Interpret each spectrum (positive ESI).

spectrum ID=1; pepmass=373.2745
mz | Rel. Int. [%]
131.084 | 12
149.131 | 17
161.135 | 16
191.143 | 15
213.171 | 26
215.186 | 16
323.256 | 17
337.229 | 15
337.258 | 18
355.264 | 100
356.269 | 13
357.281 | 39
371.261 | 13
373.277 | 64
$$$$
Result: Best ion formula, uncertain: C24H37O3+. Retention 384 s.

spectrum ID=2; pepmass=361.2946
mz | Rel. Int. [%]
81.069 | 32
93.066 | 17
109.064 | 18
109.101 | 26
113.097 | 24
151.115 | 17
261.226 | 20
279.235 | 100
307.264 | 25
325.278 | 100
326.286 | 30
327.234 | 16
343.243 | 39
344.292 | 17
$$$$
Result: Best ion formula, uncertain: C20H41O5+. A better scan would help confirm this. Much of the strong signal is not assigned to this ion. Retention 385 s.

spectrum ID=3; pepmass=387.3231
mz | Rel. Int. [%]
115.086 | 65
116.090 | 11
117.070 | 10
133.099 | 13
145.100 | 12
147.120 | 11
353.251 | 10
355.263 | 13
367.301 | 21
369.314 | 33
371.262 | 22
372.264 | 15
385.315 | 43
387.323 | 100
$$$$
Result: Composition C21H43N2O4+; not identified further. A better scan would help confirm this. Retention 387 s.

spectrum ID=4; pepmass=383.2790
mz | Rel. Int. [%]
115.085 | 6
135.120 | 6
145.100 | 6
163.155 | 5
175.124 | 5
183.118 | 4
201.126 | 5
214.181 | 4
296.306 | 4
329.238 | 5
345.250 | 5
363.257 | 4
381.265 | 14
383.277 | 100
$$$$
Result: Best ion formula, uncertain: C22H39O5+. A better scan would help confirm this. Retention 387 s.

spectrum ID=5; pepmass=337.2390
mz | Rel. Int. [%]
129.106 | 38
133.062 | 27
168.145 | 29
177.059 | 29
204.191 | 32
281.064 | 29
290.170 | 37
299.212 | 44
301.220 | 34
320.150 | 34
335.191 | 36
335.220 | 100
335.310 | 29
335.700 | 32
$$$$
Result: Losses from the precursor: 2 H2O to 301.220. Retention 389 s.

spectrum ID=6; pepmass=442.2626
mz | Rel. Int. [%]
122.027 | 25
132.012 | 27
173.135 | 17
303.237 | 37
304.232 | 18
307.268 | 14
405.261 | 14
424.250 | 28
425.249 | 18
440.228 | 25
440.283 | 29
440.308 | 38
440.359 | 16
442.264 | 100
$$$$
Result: Best ion formula, uncertain: C23H40NO5S+. Retention 390 s.
Annotated peaks: 442.264 precursor; 424.250 C23H38NO4S+ loss of H2O; 304.232 C16H34NO2S+; 303.237 C17H35O2S+; 173.135 C10H21S+; 132.012 C4H6NO2S+; 122.027 C3H8NO2S+
Candidates for C23H39NO5S [M+H]+, with the chance of each: Leukotriene E3, CCCCCCCCC=CC=CC=CC(SCC(N)C(=O)O)C(O)CCCC(=O)O (14%); other (86%)

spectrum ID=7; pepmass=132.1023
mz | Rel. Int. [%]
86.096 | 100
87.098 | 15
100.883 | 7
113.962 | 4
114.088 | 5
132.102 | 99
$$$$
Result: [M+H]+ of C6H13NO2; a weak lead is Leucine, CC(C)CC(N)C(=O)O or something close to it. Likely class: Carboxylic acids and derivatives. Retention 392 s.
Annotated peaks: 132.102 precursor; 86.096 C5H12N+ loss of CH2O2
Candidates for C6H13NO2 [M+H]+, with the chance of each: Leucine, CC(C)CC(N)C(=O)O (61%); Isoleucine, CCC(C)C(N)C(=O)O (7%); other (32%)

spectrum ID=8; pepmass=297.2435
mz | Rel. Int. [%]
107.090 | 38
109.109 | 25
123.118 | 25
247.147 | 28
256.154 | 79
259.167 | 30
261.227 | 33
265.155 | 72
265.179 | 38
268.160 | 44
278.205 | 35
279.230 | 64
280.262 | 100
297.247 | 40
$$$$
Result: Best ion formula, uncertain: C18H33O3+. Much of the strong signal is not assigned to this ion. Retention 394 s.

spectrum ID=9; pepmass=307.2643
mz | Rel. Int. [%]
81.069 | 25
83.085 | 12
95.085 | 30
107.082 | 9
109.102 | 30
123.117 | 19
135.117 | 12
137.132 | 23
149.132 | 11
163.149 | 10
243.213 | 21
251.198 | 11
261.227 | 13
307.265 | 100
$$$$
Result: C20H35O2+; most likely C20H34O2 as [M+H]+. No structure assigned. Likely class: Fatty Acyls. Retention 396 s.
Annotated peaks: 307.265 precursor; 243.213 C18H27+ loss of C2H8O2; 163.149 C12H19+; 149.132 C11H17+; 137.132 C10H17+; 135.117 C10H15+; 123.117 C9H15+; 109.102 C8H13+; 95.085 C7H11+; 83.085 C6H11+; 81.069 C6H9+

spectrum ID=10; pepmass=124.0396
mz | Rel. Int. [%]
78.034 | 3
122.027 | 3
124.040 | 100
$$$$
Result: Likely Picolinic acid, O=C(O)c1ccccn1 (C6H5NO2, [M+H]+). A better scan would help confirm this. Retention 396 s.
Annotated peaks: 124.040 precursor; 78.034 C5H4N+ loss of CH2O2
Candidates for C6H5NO2 [M+H]+, with the chance of each: Picolinic acid, O=C(O)c1ccccn1 (80%); other (20%)

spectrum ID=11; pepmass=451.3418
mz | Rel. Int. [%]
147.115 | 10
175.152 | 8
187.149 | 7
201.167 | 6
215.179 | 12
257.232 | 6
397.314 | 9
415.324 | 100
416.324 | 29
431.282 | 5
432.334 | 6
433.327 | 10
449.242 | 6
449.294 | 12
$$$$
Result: C27H47O5+; most likely C27H46O5 as [M+H]+. No structure assigned. Retention 399 s.
Annotated peaks: 415.324 C27H43O3+ loss of 2 H2O; 397.314 C27H41O2+ loss of 3 H2O; 215.179 C16H23+; 187.149 C14H19+

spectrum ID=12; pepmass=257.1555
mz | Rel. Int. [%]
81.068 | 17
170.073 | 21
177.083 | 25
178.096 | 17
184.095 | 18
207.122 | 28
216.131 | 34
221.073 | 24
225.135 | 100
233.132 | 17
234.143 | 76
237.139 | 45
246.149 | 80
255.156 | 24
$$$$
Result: No confident match or formula. Retention 406 s.

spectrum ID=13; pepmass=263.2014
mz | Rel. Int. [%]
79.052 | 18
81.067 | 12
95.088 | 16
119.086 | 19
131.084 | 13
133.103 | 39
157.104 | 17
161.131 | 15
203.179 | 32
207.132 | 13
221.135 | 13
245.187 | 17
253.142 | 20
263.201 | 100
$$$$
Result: Best ion formula, uncertain: C17H27O2+. Retention 406 s.

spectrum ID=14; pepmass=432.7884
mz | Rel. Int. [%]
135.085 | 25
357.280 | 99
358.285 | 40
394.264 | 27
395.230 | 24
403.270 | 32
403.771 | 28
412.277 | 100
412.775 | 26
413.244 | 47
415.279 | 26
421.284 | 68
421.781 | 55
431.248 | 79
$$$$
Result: No annotation. Retention 411 s.

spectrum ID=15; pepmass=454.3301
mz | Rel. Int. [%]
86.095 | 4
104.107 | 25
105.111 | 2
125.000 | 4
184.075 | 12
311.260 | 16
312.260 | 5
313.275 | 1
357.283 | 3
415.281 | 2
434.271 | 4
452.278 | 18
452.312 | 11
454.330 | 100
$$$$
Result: Probably LPC O-14:0, C22H48NO6P, as [M+H]+. Retention 412 s.
Annotated peaks: 454.330 precursor; 313.275 C19H37O3+; 311.260 C19H35O3+; 125.000 C2H6O4P+; 104.107 C5H14NO+

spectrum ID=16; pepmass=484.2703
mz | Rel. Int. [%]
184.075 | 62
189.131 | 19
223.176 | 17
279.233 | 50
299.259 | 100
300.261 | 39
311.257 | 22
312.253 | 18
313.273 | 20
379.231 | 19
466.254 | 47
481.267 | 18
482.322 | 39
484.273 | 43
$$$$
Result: A weak lead: LPS 15:0, C21H42NO9P, [M+H]+. A better scan would help confirm this. Retention 414 s.
Annotated peaks: 484.273 precursor; 466.254 C21H41NO8P+ loss of H2O; 313.273 C19H37O3+; 312.253 C18H34NO3+; 311.257 C19H35O3+; 299.259 C18H35O3+; 279.233 C18H31O2+

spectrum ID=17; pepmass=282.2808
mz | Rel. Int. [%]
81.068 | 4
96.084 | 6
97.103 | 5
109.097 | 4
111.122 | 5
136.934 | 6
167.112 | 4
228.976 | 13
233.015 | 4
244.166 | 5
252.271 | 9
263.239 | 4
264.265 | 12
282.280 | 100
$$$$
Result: Composition C18H36NO+; not identified further. A better scan would help confirm this. Retention 419 s.

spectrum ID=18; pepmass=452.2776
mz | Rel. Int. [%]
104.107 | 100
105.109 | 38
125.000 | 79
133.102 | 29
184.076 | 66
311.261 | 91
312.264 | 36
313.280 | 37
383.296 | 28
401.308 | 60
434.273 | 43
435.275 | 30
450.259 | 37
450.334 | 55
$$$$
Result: Best ion formula, uncertain: C21H43NO7P+. Likely class: Glycerophospholipids. Retention 419 s.
Annotated peaks: 311.261 C19H35O3+; 184.076 C12H10NO+; 133.102 C10H13+; 125.000 C2H6O4P+; 104.107 C5H14NO+

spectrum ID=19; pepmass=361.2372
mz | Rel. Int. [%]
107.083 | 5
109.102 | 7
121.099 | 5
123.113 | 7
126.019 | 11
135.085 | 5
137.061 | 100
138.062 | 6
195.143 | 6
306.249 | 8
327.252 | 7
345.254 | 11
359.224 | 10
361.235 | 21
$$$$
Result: C22H33O4+; most likely C22H32O4 as [M+H]+. No structure assigned. Retention 421 s.
Annotated peaks: 361.235 precursor; 137.061 C8H9O2+; 109.102 C8H13+

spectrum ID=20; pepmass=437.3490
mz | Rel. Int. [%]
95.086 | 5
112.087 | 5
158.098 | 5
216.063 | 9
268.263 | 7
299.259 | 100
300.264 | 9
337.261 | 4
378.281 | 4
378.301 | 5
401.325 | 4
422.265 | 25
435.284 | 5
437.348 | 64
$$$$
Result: Probably FA 18:2 amide of arginine, C24H44N4O3, as [M+H]+. Retention 424 s.
Annotated peaks: 437.348 precursor; 401.325 C24H41N4O+ loss of 2 H2O; 378.301 C23H40NO3+ loss of CH5N3; 337.261 C18H33N4O2+; 299.259 C18H35O3+; 268.263 C17H34NO+; 158.098 C11H12N+; 112.087 C5H10N3+; 95.086 C7H11+

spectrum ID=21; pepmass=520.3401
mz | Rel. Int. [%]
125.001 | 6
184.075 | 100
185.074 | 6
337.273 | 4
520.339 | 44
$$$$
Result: Probably LPC 18:2, C26H50NO7P, as [M+H]+. Retention 425 s.
Annotated peaks: 520.339 precursor; 337.273 C21H37O3+; 125.001 C2H6O4P+

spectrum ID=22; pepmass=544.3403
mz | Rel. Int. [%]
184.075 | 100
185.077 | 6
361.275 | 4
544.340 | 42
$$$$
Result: A weak lead: LPC 20:4, C28H50NO7P, [M+H]+. Retention 427 s.
Annotated peaks: 544.340 precursor; 361.275 C23H37O3+

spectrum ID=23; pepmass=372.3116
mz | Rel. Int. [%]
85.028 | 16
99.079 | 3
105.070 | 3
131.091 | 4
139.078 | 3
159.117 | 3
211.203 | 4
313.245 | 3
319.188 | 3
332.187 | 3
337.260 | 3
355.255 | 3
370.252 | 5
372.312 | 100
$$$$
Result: Best ion formula, uncertain: C21H42NO4+. Retention 428 s.

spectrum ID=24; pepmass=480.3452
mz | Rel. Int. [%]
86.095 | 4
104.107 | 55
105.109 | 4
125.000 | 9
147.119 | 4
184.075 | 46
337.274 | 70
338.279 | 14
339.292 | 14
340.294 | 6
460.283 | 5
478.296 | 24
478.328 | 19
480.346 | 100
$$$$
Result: Probably LPC O-16:1, C24H50NO6P, as [M+H]+. Retention 429 s.
Annotated peaks: 480.346 precursor; 339.292 C21H39O3+; 337.274 C21H37O3+; 125.000 C2H6O4P+; 104.107 C5H14NO+; 86.095 C5H12N+

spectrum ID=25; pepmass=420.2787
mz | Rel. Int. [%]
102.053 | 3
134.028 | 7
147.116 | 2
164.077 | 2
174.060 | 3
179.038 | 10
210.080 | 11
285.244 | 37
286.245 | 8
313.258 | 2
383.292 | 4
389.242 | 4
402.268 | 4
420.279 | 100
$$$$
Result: C21H42NO5S+; most likely C21H41NO5S as [M+H]+. No structure assigned. Retention 431 s.
Annotated peaks: 420.279 precursor; 402.268 C21H40NO4S+ loss of H2O; 313.258 C19H37OS+; 285.244 C17H33O3+; 210.080 C7H16NO4S+; 179.038 C6H11O4S+; 174.060 C7H12NO2S+; 147.116 C11H15+; 134.028 C4H8NO2S+
Candidates for C21H41NO5S [M+H]+, with the chance of each: CCCCCCCCCCCCCC(=O)OCC(O)CSCC(NC)C(=O)O (in silico) (16%); other (84%)

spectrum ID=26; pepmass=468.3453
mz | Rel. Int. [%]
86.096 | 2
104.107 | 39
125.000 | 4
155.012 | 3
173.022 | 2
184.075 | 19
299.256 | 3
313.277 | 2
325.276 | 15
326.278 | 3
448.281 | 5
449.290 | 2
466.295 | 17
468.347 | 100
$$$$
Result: Probably LPC O-15:0, C23H50NO6P, as [M+H]+. Retention 437 s.
Annotated peaks: 468.347 precursor; 325.276 C20H37O3+; 299.256 C18H35O3+; 173.022 C3H10O6P+; 125.000 C2H6O4P+; 104.107 C5H14NO+; 86.096 C5H12N+

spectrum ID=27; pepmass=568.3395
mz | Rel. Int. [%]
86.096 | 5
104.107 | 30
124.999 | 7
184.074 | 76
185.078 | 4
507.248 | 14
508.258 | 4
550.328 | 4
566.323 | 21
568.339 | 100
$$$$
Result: Probably LPC 22:6, C30H50NO7P, as [M+H]+. Retention 438 s.
Annotated peaks: 568.339 precursor; 550.328 C30H49NO6P+ loss of H2O; 124.999 C2H6O4P+; 104.107 C5H14NO+; 86.096 C5H12N+

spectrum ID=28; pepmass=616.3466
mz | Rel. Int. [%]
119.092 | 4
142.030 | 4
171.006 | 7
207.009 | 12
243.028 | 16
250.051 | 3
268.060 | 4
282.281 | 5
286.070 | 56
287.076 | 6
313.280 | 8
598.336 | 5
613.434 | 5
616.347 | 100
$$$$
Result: C27H55NO12P+; most likely C27H54NO12P as [M+H]+. No structure assigned. Retention 439 s.
Annotated peaks: 616.347 precursor; 598.336 C27H53NO11P+ loss of H2O; 282.281 C18H36NO+; 250.051 C15H8NO3+; 171.006 C3H8O6P+

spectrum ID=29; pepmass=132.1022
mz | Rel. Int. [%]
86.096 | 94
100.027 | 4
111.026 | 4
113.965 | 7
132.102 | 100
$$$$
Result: C6H14NO2+; most likely C6H13NO2 as [M+H]+. No structure assigned. Likely class: Carboxylic acids and derivatives. A better scan would help confirm this. Retention 440 s.
Annotated peaks: 132.102 precursor; 86.096 C5H12N+ loss of CH2O2
Candidates for C6H13NO2 [M+H]+, with the chance of each: Isoleucine, CCC(C)C(N)C(=O)O (30%); Leucine, CC(C)CC(N)C(=O)O (4%); other (66%)

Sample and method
Source: Mus musculus
Instrument: maXis
Preparation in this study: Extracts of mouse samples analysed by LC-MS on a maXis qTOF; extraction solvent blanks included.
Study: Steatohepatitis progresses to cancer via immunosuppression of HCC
